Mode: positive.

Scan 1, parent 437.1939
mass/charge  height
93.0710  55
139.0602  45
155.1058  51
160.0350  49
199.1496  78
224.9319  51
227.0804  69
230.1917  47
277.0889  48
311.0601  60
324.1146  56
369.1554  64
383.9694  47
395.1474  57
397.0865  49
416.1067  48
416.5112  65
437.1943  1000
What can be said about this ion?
Ion formula probably C24H30NaO6+. A better scan would help confirm this. Eluted at 393 s.

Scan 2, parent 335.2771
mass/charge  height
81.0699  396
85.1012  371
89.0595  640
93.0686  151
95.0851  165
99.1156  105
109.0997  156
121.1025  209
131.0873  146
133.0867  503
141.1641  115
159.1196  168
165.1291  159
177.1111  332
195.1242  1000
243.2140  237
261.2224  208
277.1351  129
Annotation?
Low-mass fragments fit 141.1641 C10H21+, 95.0851 C7H11+, 89.0595 C4H9O2+, 85.1012 C6H13+, 81.0699 C6H9+. Possible markers: 89.0595 (polyethylene glycol unit). Eluted at 407 s.

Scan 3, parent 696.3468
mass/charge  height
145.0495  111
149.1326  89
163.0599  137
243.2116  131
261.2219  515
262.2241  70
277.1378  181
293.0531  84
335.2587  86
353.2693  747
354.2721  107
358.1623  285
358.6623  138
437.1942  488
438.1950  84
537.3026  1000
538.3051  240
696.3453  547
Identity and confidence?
Ranked ion formulas (unconfirmed): C35H51N3NaO10+ (score 0.11, explains 89%). Low-mass fragments fit 149.1326 C11H17+, 145.0495 C6H9O4+. Eluted at 381 s.

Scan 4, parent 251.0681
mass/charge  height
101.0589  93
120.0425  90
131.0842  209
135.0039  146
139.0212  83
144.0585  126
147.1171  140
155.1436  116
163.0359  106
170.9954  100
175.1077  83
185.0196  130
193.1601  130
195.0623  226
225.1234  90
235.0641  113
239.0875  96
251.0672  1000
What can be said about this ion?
The ion is C14H12NaO3+. Another ion of the same compound would help confirm this. Eluted at 377 s.

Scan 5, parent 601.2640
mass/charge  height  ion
81.0311  275  C3H6NaO+
95.0863  146  C7H11+
125.0538  175
165.0544  266  C9H9O3+
213.0521  156
231.0007  158
243.1719  340  C15H24NaO+
259.1000  165  C12H19O4S+
272.0729  158
277.1394  175
327.1649  349  C13H27O9+
328.1725  177
345.2397  1000  C20H34NaO3+
346.2394  196
358.1732  323
375.2523  548  C23H35O4+
583.2457  249
601.2711  416  C27H46NaO11S+ precursor
What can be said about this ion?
Ion formula probably C27H46NaO11S+. A better scan would help confirm this. (p = 0.78). Eluted at 382 s.

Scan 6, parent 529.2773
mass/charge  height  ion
175.0342  7
187.0306  6
201.0849  6
205.1916  5
229.0489  12  C13H9O4+
259.0976  13
277.1555  5
291.1917  6
361.2250  6
365.1396  8
365.2295  225  C19H34NaO5+
366.2279  73
455.2389  5
491.2920  7
526.7810  6
529.2781  1000  C28H42NaO8+ precursor
Annotation?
Ion formula probably C28H42NaO8+. A better scan would help confirm this. (p = 0.80). Eluted at 374 s.
Chance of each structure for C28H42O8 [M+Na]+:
- 0.14 C=C1CC2OC3C4C(CC(C)C(OC(=O)CCC)C24)C(C)COC3(C)C(OC(C)=O)CC1OC(C)=O
- 0.06 klyxumollin A, C=C1C(OC(C)=O)C(OC(C)=O)C(C(C)C)C2C1C1CC(C)C(=O)CCC(C)(OC(=O)CCC)C2O1
- 0.80 something else

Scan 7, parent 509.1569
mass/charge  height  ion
165.0886  151  C8H14NaO2+
191.1102  45
205.1219  56  C13H17O2+
229.0866  132  C14H13O3+
251.0677  460  C14H12NaO3+
252.0743  160
267.1100  39
269.0819  79
281.0782  1000  C15H14NaO4+
282.0803  243
299.0942  177
330.6579  50
397.1898  44
419.1597  70  C27H24NaO3+ (C2H2O4 lost)
461.6527  42
473.3448  40
473.6669  42
474.3493  40
Identity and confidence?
Ion C29H26NaO7+, likely [M+Na]+ of C29H26O7; structure open. A better scan would help confirm this. (p = 0.86). Eluted at 386 s.

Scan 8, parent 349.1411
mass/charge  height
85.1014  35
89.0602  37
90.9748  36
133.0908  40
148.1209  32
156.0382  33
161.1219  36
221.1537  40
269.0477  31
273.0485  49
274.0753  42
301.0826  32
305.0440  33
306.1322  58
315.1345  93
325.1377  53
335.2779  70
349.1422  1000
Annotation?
Ion formula probably C20H22NaO4+. A better scan would help confirm this. Eluted at 419 s.

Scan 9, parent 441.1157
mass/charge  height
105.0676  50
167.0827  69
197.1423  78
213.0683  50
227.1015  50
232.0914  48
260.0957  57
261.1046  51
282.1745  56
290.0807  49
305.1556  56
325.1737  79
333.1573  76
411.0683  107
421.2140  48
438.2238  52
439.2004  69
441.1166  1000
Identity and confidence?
Ion formula probably C21H22NaO9+. A better scan would help confirm this. Eluted at 375 s.

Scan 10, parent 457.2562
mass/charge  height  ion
95.0871  67
129.0714  72
130.0472  91
132.0638  85
136.0603  67
177.1627  72  C13H21+
199.1680  150
200.1711  115
229.0855  818  C14H13O3+
230.0884  146
243.0819  68
293.2105  135  C18H29O3+
327.1719  68
411.0768  70
428.6679  75
435.2065  72
455.1069  72
457.2582  1000  C25H38NaO6+ precursor
Identity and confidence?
Ion formula probably C25H38NaO6+. (p = 0.83). Eluted at 383 s.
Chance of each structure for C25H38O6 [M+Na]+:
- 0.21 COCCCOc1cc(C(=O)C(CC=CCC(C(=O)O)C(C)C)C(C)C)ccc1OC
- 0.79 something else

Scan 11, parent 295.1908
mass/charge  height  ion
81.0704  170  C6H9+
95.0854  117  C7H11+
107.0858  121  C8H11+
111.0436  1000  C6H7O2+
121.1012  159  C9H13+
123.1169  479  C9H15+
133.1012  193  C10H13+
135.1166  171  C10H15+
137.1314  118
161.0957  163  C11H13O+
167.1071  264  C10H15O2+
179.1049  198
189.1649  288
217.1604  347
235.1712  456
236.1698  118
280.2663  175
295.1894  234  C17H27O4+ precursor
What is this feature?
Ion C17H27O4+, likely [M+H]+ of C17H26O4; structure open. (p = 0.86). Eluted at 372 s.

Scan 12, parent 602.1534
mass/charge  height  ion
169.0140  25
316.0564  35
341.0638  88
344.0527  25
359.0747  269
360.0797  40
369.0233  40
374.0996  35
387.0434  56
389.0571  35
389.1226  1000  C20H21O8+
390.1251  225
391.1282  31
427.0718  26
433.0458  38
449.0828  27
463.0938  36
481.1043  78
What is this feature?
Ion formula probably C25H32NO14S+. (p = 0.51). Eluted at 358 s.

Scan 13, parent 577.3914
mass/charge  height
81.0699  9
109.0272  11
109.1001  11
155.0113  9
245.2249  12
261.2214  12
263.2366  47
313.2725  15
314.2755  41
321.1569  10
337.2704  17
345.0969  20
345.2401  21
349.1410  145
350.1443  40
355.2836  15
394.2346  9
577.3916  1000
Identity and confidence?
Ion formula probably C28H58NaO10+. Another ion of the same compound would help confirm this. Eluted at 418 s.

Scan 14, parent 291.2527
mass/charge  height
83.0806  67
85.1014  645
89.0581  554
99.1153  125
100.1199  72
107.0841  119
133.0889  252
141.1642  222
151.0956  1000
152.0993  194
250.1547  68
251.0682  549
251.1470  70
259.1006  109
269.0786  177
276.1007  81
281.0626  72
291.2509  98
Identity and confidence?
The ion is C16H35O4+. A better scan would help confirm this. Eluted at 402 s.

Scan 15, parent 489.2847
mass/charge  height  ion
95.0851  52  C7H11+
109.1009  50  C8H13+
119.0487  63  C8H7O+
121.1000  64
135.1166  55  C10H15+
147.0441  1000  C9H7O2+
148.0458  74
165.0538  290  C9H9O3+
166.0582  55
229.0889  50
233.1905  107  C16H25O+
251.2000  112  C16H27O2+
259.0976  275
260.1008  64
307.2238  66
325.2381  562  C19H33O4+
326.2412  76
489.2844  361  C28H41O7+ precursor
What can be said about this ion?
Ion formula probably C28H41O7+. (p = 0.58). Eluted at 376 s.

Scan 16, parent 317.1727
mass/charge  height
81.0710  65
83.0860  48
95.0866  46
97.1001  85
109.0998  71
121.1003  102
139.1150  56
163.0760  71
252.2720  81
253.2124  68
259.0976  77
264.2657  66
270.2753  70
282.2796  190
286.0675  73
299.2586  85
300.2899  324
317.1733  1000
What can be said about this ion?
Ion formula probably C17H26NaO4+. Another ion of the same compound would help confirm this. Eluted at 374 s.

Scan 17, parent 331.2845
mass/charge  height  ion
75.0439  69  C3H7O2+
81.0708  131
83.0858  108  C6H11+
85.0994  233
95.0850  192  C7H11+
97.1020  109  C7H13+
123.1164  97  C9H15+
125.1331  101  C9H17+
205.0400  59
239.2386  607
240.2379  122
257.2514  257
313.2745  1000  C19H37O3+ (H2O lost)
313.8967  61
314.2796  91
316.0554  60
329.1751  72
331.2838  66  C19H39O4+ precursor
Identity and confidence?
A weak lead: MG 16:0, C19H38O4, [M+H]+. (p = 0.58). Eluted at 411 s.

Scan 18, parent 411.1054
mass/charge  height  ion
107.0862  15
117.0704  47  C9H9+
119.0854  553  C9H11+
133.0661  19
135.0812  84  C9H11O+
174.0406  12
359.0818  14
381.0635  20
396.0813  25
409.1913  15
411.1059  1000  C20H20NaO8+ precursor
What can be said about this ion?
Ion formula probably C20H20NaO8+. A better scan would help confirm this. (p = 0.80). Eluted at 360 s.

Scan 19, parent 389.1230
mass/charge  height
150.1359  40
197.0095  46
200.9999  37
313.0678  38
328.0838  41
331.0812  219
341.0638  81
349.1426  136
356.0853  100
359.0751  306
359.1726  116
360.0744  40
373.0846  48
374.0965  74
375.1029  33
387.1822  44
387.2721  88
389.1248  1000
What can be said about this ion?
Tentatively Artemetin, COc1ccc(-c2oc3cc(OC)c(OC)c(O)c3c(=O)c2OC)cc1OC or a related isomer (C20H20O8, [M+H]+). Eluted at 395 s.

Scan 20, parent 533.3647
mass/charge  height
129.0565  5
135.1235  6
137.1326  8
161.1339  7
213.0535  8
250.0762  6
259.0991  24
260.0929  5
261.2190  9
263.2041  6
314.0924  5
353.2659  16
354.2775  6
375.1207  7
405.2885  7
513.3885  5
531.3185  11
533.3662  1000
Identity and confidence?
Ion formula probably C26H54NaO9+. Another ion of the same compound would help confirm this. Eluted at 413 s.

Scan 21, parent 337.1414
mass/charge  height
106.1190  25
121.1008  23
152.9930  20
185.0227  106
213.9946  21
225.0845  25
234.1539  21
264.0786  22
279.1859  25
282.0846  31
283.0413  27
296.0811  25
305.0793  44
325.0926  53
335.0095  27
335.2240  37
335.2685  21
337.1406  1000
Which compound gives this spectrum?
Ion formula probably C19H22NaO4+. Eluted at 365 s.

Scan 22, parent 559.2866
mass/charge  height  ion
99.9846  10
109.0280  8
123.0816  9
165.0535  11
176.0443  8
239.0690  9
259.0928  14  C13H16NaO4+
289.1033  10  C14H18NaO5+
324.1449  9
327.1651  14  C13H27O9+
360.1640  13
365.2303  225  C19H34NaO5+
366.2356  43
402.1626  14
487.2047  9
516.1559  10
557.2794  9
559.2875  1000  C29H44NaO9+ precursor
Identity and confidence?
Ion formula probably C29H44NaO9+. A better scan would help confirm this. (p = 0.76). Eluted at 378 s.
Chance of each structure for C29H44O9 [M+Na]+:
- 0.10 CCC(C)C(=O)OC1CCC2(CO2)C2(COC(C)=O)C(OC(C)=O)CC(C)C(C)(C3CC4CCOC4O3)C12
- 0.07 Ajubractin C, CCC(C)C(=O)OC1CCC2C(C)(C3CC4CCOC4O3)C(C)CC(OC(C)=O)C2(COC(C)=O)C12CO2
- 0.83 something else

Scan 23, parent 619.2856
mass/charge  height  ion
79.0560  67
107.0870  62
122.0264  70
137.1372  82
157.1041  86
165.0592  109
195.1187  68
203.0518  57  C6H12NaO6+
207.1168  61  C16H15+
269.2089  64  C14H30NaO3+
283.0204  741
283.1230  58
337.2729  325  C21H37O3+
487.0001  63
575.2452  62
577.2476  82
581.3975  62
619.2877  1000  C27H49NaO12P+ precursor
What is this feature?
A weak lead: LPI 18:2, C27H49O12P, [M+Na]+. A better scan would help confirm this. (p = 0.69). Eluted at 392 s.

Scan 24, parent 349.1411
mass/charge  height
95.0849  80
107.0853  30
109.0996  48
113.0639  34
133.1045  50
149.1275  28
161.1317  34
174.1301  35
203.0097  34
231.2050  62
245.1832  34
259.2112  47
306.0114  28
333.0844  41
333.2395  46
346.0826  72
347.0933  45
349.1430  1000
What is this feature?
Low-mass fragments fit 161.1317 C12H17+, 107.0853 C8H11+, 95.0849 C7H11+. Eluted at 366 s.

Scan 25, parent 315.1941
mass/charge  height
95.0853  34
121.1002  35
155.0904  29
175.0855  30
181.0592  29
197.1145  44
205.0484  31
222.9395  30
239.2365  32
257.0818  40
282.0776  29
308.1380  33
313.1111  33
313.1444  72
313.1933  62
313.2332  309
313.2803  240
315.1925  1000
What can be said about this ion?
Low-mass fragments fit 95.0853 C7H11+. Eluted at 421 s.

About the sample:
Species: Citrus sinensis
Acquired on: maXis 4G
Preparation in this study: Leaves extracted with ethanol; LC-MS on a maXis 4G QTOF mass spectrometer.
Material: leaf
Extract: ethanol
Method: maXis 4G LC-MS
Study: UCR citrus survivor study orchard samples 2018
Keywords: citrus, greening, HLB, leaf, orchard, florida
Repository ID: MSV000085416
